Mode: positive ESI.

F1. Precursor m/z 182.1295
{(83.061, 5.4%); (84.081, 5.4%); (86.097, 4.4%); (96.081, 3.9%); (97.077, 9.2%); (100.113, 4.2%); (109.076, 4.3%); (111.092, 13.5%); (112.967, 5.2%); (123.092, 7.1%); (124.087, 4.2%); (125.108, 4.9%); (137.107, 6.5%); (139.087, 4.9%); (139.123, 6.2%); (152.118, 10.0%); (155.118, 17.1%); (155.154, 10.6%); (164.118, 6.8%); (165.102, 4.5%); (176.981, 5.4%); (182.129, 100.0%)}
Likely formula C9H15N3O ([M+H]+, ion C9H16N3O+). RT = 29 s.
Annotated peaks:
m/z 83.061 C4H7N2+
m/z 84.081 C5H10N+
m/z 86.097 C5H12N+
m/z 96.081 C6H10N+
m/z 97.077 C5H9N2+
m/z 100.113 C6H14N+
m/z 109.076 C6H9N2+
m/z 111.092 C6H11N2+
m/z 123.092 C7H11N2+
m/z 124.087 C6H10N3+
m/z 125.108 C7H13N2+
m/z 137.107 C8H13N2+
m/z 139.087 C7H11N2O+
m/z 139.123 C8H15N2+
m/z 152.118 C8H14N3+
m/z 155.118 C8H15N2O+
m/z 164.118 C9H14N3+
m/z 165.102 C9H13N2O+
m/z 182.129 C9H16N3O+ (precursor)

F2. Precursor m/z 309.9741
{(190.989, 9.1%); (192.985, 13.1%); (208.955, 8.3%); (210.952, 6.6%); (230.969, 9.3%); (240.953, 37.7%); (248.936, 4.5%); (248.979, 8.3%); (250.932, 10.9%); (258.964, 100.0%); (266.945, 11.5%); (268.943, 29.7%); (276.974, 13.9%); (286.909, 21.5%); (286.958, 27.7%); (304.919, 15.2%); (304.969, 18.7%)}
Reads as inorganic or metal-containing ion. RT = 33 s

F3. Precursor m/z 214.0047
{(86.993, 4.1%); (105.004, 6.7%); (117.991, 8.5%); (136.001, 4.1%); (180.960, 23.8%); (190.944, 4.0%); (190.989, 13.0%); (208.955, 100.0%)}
Reads as inorganic or metal-containing ion. RT = 35 s

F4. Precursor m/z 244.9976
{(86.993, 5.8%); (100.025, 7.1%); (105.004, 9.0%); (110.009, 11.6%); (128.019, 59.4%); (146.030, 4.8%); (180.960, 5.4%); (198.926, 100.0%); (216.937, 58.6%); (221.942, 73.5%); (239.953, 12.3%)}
Reads as inorganic or metal-containing ion. RT = 35 s

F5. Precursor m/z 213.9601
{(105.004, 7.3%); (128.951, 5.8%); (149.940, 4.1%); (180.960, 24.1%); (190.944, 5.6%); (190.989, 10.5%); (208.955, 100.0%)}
Reads as inorganic or metal-containing ion. RT = 39 s

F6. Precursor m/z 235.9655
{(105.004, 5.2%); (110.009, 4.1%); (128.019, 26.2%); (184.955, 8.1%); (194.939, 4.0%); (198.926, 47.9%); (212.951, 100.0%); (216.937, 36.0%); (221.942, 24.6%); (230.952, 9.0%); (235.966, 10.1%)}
Reads as inorganic or metal-containing ion. RT = 40 s

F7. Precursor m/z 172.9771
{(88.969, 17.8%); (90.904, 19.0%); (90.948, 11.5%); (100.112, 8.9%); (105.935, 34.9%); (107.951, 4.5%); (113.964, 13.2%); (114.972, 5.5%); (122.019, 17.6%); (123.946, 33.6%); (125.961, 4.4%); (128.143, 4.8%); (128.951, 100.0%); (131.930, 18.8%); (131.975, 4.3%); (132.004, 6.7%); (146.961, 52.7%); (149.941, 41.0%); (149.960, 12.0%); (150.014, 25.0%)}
Reads as inorganic or metal-containing ion. RT = 45 s

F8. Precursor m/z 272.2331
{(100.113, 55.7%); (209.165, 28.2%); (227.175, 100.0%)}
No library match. Tentative formulas, best first: C14H30N3O2+ (100% of fragment height). Top candidate: [M+H]+ of C14H29N3O2. If C14H30N3O2+: peaks explained: 227.175 C12H23N2O2+, 209.165 C12H21N2O+, 100.113 C6H14N+. Precursor loses C2H7N to 227.175. RT = 169 s

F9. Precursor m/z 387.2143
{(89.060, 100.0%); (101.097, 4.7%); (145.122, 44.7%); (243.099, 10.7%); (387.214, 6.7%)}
Tentatively bis[2-(2-butoxyethoxy)ethyl] hydrogen phosphate, CCCCOCCOCCOP(=O)(O)OCCOCCOCCCC (C16H35O8P, [M+H]+). Likely class: Organic phosphoric acids and derivatives. RT = 400 s.
Ranked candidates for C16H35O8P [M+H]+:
bis[2-(2-butoxyethoxy)ethyl] hydrogen phosphate, CCCCOCCOCCOP(=O)(O)OCCOCCOCCCC, p=69%
not listed, p=31%
Annotated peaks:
m/z 89.060 C4H9O2+
m/z 101.097 C6H13O+
m/z 145.122 C8H17O2+
m/z 243.099 C8H20O6P+
m/z 387.214 C16H36O8P+ (precursor)

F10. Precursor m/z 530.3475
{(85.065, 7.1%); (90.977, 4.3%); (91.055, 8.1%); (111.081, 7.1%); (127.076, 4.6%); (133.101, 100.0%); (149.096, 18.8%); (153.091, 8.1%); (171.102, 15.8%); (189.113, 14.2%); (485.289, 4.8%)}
Likely formula C31H44O6 ([M+NH4]+, ion C31H48NO6+). Likely class: Benzene and substituted derivatives. RT = 647 s.
Annotated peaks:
m/z 85.065 C5H9O+
m/z 91.055 C7H7+
m/z 111.081 C7H11O+
m/z 127.076 C7H11O2+
m/z 133.101 C10H13+
m/z 149.096 C10H13O+
m/z 153.091 C9H13O2+
m/z 171.102 C9H15O3+
m/z 189.113 C9H17O4+
m/z 485.289 C29H41O6+

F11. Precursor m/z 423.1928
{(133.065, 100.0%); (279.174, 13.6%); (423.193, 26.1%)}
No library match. Tentative formulas, best first: C22H32O6P+ (100% of fragment height). RT = 654 s

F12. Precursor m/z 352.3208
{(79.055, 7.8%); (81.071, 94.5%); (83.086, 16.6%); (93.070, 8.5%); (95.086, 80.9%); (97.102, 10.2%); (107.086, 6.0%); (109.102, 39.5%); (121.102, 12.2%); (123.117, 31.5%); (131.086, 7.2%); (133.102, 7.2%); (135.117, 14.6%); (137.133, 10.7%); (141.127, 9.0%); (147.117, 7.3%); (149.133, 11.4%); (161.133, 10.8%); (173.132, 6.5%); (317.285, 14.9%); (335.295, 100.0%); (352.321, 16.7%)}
Tentatively the lipid FA 22:3 (C22H38O2, [M+NH4]+). RT = 656 s.
Annotated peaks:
m/z 79.055 C6H7+
m/z 81.071 C6H9+
m/z 83.086 C6H11+
m/z 93.070 C7H9+
m/z 95.086 C7H11+
m/z 97.102 C7H13+
m/z 107.086 C8H11+
m/z 109.102 C8H13+
m/z 121.102 C9H13+
m/z 123.117 C9H15+
m/z 131.086 C10H11+
m/z 133.102 C10H13+
m/z 135.117 C10H15+
m/z 137.133 C10H17+
m/z 141.127 C9H17O+
m/z 147.117 C11H15+
m/z 149.133 C11H17+
m/z 161.133 C12H17+
m/z 317.285 C22H37O+
m/z 335.295 C22H39O2+
m/z 352.321 C22H42NO2+ (precursor)

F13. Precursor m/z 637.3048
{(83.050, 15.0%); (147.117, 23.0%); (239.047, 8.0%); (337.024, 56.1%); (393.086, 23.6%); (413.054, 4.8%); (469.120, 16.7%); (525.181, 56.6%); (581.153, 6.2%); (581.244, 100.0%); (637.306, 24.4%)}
Tentatively CC(C)(C)c1ccc(OP2(=O)OCC3(CO2)COP(=O)(Oc2ccc(C(C)(C)C)cc2C(C)(C)C)OC3)c(C(C)(C)C)c1 (C33H50O8P2, [M+H]+). Likely class: Organic phosphoric acids and derivatives. RT = 658 s.
Ranked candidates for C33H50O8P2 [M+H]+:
CC(C)(C)c1ccc(OP2(=O)OCC3(CO2)COP(=O)(Oc2ccc(C(C)(C)C)cc2C(C)(C)C)OC3)c(C(C)(C)C)c1, p=64%
not listed, p=36%
Annotated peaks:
m/z 83.050 C5H7O+
m/z 147.117 C11H15+
m/z 239.047 C11H12O4P+
m/z 337.024 C11H15O8P2+
m/z 469.120 C21H27O8P2+
m/z 525.181 C25H35O8P2+
m/z 581.244 C29H43O8P2+
m/z 637.306 C33H51O8P2+ (precursor)

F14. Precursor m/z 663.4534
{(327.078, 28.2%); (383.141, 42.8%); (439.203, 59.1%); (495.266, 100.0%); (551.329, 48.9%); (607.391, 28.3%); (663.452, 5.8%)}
[M+H]+ of C42H63O4P; probably Tris(2,4-di-tert-butylphenyl)phosphate, CC(C)(C)c1ccc(OP(=O)(Oc2ccc(C(C)(C)C)cc2C(C)(C)C)Oc2ccc(C(C)(C)C)cc2C(C)(C)C)c(C(C)(C)C)c1 or a near isomer. Likely class: Organic phosphoric acids and derivatives. RT = 658 s.
Ranked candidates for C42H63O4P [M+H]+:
Tris(2,4-di-tert-butylphenyl)phosphate, CC(C)(C)c1ccc(OP(=O)(Oc2ccc(C(C)(C)C)cc2C(C)(C)C)Oc2ccc(C(C)(C)C)cc2C(C)(C)C)c(C(C)(C)C)c1, p=38%
tris(3,5-ditert-butylphenyl) phosphate, CC(C)(C)c1cc(OP(=O)(Oc2cc(C(C)(C)C)cc(C(C)(C)C)c2)Oc2cc(C(C)(C)C)cc(C(C)(C)C)c2)cc(C(C)(C)C)c1, p=4%
not listed, p=58%
Annotated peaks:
m/z 327.078 C18H16O4P+
m/z 383.141 C22H24O4P+
m/z 439.203 C26H32O4P+
m/z 495.266 C30H40O4P+
m/z 551.329 C34H48O4P+
m/z 607.391 C38H56O4P+
m/z 663.452 C42H64O4P+ (precursor)

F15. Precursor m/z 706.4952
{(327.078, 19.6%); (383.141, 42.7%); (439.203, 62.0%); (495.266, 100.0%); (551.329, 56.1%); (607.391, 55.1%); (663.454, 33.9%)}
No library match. Tentative formulas, best first: C44H69NO4P+ (93% of fragment height). RT = 666 s

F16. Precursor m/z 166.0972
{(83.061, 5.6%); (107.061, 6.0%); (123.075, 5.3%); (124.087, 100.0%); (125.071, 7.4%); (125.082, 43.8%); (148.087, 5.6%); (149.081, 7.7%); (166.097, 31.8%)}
Likely formula C8H11N3O ([M+H]+, ion C8H12N3O+). RT = 739 s.
Ranked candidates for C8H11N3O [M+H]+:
N-(2,5-dimethylpyrimidin-4-yl)acetamide, CC(=O)Nc1nc(C)ncc1C (in silico), p=9%
CC(=O)Nc1cnc(C)nc1C (in silico), p=4%
CC(=O)Nc1nc(C)cnc1C (in silico), p=4%
not listed, p=83%
Annotated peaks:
m/z 83.061 C4H7N2+
m/z 107.061 C6H7N2+
m/z 124.087 C6H10N3+
m/z 125.071 C6H9N2O+
m/z 148.087 C8H10N3+
m/z 166.097 C8H12N3O+ (precursor)

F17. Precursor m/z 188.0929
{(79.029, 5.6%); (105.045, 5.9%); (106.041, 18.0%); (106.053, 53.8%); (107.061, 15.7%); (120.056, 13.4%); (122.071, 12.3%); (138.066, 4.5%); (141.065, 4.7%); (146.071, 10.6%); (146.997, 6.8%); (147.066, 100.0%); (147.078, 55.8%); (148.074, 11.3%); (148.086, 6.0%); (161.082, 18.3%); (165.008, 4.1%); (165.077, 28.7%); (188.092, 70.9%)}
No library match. No formula scored well. Precursor loses HCN to 161.082. Fragments with one fitting formula: 120.056 C6H6N3+, 107.061 C6H7N2+, 105.045 C6H5N2+, 79.029 C4H3N2+. RT = 744 s

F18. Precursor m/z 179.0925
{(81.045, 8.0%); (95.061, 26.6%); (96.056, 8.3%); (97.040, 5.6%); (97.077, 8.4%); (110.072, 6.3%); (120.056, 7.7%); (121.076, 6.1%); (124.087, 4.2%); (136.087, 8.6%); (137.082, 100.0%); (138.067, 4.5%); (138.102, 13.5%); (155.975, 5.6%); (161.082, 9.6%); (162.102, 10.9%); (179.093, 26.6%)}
Likely formula C8H10N4O ([M+H]+, ion C8H11N4O+). RT = 771 s.
Annotated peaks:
m/z 81.045 C4H5N2+
m/z 95.061 C5H7N2+
m/z 96.056 C4H6N3+
m/z 97.040 C4H5N2O+
m/z 97.077 C5H9N2+
m/z 110.072 C5H8N3+
m/z 120.056 C6H6N3+
m/z 121.076 C7H9N2+
m/z 124.087 C6H10N3+
m/z 136.087 C7H10N3+
m/z 137.082 C6H9N4+
m/z 138.067 C6H8N3O+
m/z 161.082 C8H9N4+
m/z 179.093 C8H11N4O+ (precursor)

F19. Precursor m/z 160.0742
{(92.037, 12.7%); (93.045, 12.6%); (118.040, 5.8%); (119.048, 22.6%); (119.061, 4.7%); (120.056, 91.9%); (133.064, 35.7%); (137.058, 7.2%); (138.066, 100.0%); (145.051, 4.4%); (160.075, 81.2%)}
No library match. No formula scored well. Precursor loses HCN to 133.064. Fragments with one fitting formula: 120.056 C6H6N3+, 118.040 C6H4N3+, 93.045 C5H5N2+. RT = 776 s

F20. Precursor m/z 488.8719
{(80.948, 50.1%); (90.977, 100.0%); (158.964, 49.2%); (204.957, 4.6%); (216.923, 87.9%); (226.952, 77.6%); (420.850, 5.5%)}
Reads as inorganic or metal-containing ion. RT = 783 s

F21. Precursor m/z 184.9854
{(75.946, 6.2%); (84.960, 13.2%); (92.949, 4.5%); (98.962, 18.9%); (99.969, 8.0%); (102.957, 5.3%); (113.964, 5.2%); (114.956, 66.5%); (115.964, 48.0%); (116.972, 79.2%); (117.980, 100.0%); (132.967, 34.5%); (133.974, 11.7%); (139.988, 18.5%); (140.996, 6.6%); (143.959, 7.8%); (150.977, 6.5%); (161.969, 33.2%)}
Reads as inorganic or metal-containing ion. RT = 785 s

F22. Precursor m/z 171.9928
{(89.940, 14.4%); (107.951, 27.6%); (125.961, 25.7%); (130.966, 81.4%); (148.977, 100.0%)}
Reads as inorganic or metal-containing ion. RT = 800 s

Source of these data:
Source given for the study: environmental samples
Acquired on: Q Exactive
Preparation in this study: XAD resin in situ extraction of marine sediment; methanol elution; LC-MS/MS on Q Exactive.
Material: marine sediment
Extract: XAD resin in situ extraction
Study: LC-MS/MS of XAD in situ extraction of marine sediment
Keywords: XAD resine, Marine sediment, LC-MS/MS
MassIVE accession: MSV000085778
